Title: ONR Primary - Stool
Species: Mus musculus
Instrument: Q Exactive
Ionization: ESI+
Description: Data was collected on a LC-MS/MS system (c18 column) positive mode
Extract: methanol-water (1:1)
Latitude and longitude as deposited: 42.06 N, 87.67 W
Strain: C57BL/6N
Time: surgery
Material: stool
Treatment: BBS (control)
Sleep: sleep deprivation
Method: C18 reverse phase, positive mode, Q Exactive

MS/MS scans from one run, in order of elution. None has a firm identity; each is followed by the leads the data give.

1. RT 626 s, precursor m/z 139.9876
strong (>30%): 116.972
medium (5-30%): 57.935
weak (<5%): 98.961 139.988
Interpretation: Reads as inorganic or metal-containing ion.

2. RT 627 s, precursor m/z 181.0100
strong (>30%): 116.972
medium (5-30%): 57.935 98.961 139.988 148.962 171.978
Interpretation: Reads as inorganic or metal-containing ion.

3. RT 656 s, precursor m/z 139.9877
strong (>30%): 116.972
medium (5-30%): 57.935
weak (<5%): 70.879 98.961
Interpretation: Reads as inorganic or metal-containing ion.

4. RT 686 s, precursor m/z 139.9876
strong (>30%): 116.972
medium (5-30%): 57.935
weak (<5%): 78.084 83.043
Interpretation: Reads as inorganic or metal-containing ion.

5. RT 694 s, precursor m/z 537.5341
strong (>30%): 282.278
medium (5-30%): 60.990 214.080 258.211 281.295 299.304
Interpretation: Likely N-[2-(hexadecanoylamino)ethyl]hexadecanamide, CCCCCCCCCCCCCCCC(=O)NCCNC(=O)CCCCCCCCCCCCCCC or a close isomer (C34H68N2O2, [M+H]+). Likely class: Fatty Acyls.
Chance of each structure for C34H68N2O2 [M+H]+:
- 0.72 N-[2-(hexadecanoylamino)ethyl]hexadecanamide, CCCCCCCCCCCCCCCC(=O)NCCNC(=O)CCCCCCCCCCCCCCC
- 0.04 2-hexyl-N-[2-(2-hexyldecanoylamino)ethyl]decanamide, CCCCCCCCC(CCCCCC)C(=O)NCCNC(=O)C(CCCCCC)CCCCCCCC
- 0.24 not listed
Assigned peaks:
- 281.295 C18H37N2+
- 282.278 C18H36NO+

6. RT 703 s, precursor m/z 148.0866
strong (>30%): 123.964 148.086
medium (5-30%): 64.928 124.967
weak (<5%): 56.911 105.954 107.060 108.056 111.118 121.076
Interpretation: Composition C8H10N3+; not identified further. This scan alone may not settle the call.

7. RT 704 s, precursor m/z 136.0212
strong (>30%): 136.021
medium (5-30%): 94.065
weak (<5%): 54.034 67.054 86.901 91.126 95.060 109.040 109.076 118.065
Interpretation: No confident match or formula.

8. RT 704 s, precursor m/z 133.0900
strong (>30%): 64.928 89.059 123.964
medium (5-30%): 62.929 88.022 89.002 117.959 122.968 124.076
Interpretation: No annotation.

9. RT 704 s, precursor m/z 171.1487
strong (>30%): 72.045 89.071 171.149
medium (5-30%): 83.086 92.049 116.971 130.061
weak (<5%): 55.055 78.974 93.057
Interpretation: C9H19N2O+; most likely C9H18N2O as [M+H]+. No structure assigned.
Chance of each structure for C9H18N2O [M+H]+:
- 0.23 3-Cyclohexyl-1,1-dimethylurea, CN(C)C(=O)NC1CCCCC1
- 0.77 not listed
Assigned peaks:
- 55.055 C4H7+
- 72.045 C3H6NO+ (loss of C6H13N)
- 83.086 C6H11+ (loss of C3H8N2O)
- 89.071 C3H9N2O+ (loss of C6H10)
- 92.049 C6H6N+ (loss of C3H13NO)
- 171.149 C9H19N2O+ precursor

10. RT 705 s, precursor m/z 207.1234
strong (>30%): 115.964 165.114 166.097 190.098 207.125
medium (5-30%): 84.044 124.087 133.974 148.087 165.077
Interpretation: Composition C10H15N4O+; not identified further.
Assigned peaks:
- 84.044 C4H6NO+
- 124.087 C6H10N3+ (loss of C4H5NO)
- 148.087 C8H10N3+ (loss of C2H5NO)
- 165.077 C7H9N4O+ (loss of C3H6)
- 165.114 C8H13N4+ (loss of C2H2O)
- 166.097 C8H12N3O+ (loss of C2H3N)
- 190.098 C10H12N3O+ (loss of NH3)
- 207.125 C10H15N4O+ precursor

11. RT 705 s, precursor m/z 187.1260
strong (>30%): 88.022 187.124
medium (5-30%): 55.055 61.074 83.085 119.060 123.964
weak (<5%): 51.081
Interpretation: Ranked ion formulas (unconfirmed): C9H19N2S+ (56% of fragment height). Top candidate: [M+H]+ of C9H18N2S. Assuming C9H19N2S+: peaks explained: 88.022 C3H6NS+, 83.085 C6H11+, 55.055 C4H7+.

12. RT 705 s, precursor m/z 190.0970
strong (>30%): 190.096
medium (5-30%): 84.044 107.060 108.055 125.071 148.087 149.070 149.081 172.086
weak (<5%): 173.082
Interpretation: C10H12N3O+; most likely C10H11N3O as [M+H]+. No structure assigned.
Chance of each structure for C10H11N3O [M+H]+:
- 0.10 Cc1cc(C)n2c(=O)cc(C)nc2n1 (in silico)
- 0.90 not listed
Assigned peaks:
- 84.044 C4H6NO+
- 107.060 C6H7N2+ (loss of C4H5NO)
- 108.055 C5H6N3+ (loss of C5H6O)
- 125.071 C6H9N2O+ (loss of C4H3N)
- 148.087 C8H10N3+ (loss of C2H2O)
- 149.070 C8H9N2O+ (loss of C2H3N)
- 172.086 C10H10N3+ (loss of H2O)
- 190.096 C10H12N3O+ precursor

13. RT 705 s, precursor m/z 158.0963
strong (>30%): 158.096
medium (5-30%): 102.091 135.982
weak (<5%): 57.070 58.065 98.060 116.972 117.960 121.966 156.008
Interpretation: Reads as inorganic or metal-containing ion. This scan alone may not settle the call.

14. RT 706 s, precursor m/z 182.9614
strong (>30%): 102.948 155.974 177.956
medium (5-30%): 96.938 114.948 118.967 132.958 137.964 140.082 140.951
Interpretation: Reads as inorganic or metal-containing ion.

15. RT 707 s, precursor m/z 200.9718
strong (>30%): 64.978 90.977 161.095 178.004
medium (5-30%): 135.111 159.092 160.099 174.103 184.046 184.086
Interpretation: Reads as inorganic or metal-containing ion.
